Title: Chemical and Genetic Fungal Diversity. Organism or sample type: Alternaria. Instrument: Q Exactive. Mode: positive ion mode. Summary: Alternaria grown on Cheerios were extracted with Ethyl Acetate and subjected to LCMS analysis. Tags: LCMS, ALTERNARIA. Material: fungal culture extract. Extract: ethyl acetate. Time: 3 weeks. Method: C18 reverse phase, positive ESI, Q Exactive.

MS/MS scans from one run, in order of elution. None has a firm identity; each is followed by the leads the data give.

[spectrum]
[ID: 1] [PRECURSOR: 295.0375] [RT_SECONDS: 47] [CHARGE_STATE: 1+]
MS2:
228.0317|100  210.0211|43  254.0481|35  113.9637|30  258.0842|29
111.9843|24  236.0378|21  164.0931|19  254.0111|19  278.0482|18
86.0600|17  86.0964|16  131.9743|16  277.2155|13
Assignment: Reads as iron adduct ion (FeC11H15N2O4+).

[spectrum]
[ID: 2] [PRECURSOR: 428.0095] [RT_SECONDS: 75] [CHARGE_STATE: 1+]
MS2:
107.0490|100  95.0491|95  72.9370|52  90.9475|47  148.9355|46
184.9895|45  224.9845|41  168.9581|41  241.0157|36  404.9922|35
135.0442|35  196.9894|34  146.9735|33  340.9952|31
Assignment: Low-mass fragments fit 107.0490 C7H7O+, 95.0491 C6H7O+. Formula: undetermined. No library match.

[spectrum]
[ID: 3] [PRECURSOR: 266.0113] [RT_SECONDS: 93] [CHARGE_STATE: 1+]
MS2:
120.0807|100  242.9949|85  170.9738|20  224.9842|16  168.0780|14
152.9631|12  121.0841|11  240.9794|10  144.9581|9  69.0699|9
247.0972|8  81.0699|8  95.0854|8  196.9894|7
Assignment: Formula: undetermined. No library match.

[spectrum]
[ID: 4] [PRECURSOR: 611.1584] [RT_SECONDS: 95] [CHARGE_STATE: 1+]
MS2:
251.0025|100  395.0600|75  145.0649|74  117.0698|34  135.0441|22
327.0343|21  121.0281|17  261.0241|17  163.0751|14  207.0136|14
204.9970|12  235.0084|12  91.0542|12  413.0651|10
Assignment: Low-mass fragments fit 117.0698 C9H9+, 91.0542 C7H7+. Formula: undetermined. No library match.

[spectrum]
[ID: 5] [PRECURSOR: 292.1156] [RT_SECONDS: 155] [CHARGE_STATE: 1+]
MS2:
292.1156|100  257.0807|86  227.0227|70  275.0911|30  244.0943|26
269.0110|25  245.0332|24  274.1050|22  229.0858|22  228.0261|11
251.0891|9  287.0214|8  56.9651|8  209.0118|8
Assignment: Best ion formula, uncertain: C13H19NNaO5+. Another ion of the same compound would help confirm this.

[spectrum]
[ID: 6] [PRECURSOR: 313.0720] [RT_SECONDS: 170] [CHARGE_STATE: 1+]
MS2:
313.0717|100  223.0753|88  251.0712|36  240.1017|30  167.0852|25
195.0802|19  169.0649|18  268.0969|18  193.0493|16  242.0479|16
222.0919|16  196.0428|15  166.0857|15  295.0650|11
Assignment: Formula: undetermined. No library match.

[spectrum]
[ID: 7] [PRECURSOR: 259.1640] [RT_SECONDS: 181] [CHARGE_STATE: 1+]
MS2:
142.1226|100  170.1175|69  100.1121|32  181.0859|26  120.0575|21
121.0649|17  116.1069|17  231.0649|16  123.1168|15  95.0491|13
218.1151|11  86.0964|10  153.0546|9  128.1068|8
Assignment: Low-mass fragments fit 170.1175 C9H16NO2+, 142.1226 C8H16NO+, 128.1068 C7H14NO+, 123.1168 C9H15+, 116.1069 C6H14NO+, 100.1121 C6H14N+, 95.0491 C6H7O+, 86.0964 C5H12N+. Formula: undetermined. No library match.

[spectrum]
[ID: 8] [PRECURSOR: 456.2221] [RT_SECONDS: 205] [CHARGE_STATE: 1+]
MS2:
114.0549|100  211.0963|58(C11H15O4+)  120.0807|21  86.0964|21  231.1128|19
123.0803|19(C8H11O+)  99.0440|15(C5H7O2+)  84.0444|14  179.0699|14(C10H11O3+)  199.1080|14
246.1336|12(C11H20NO5+)  121.0283|12(C7H5O2+)  253.1189|10  113.0596|10(C6H9O2+)
Assignment: Best ion formula, uncertain: C22H34NO9+.
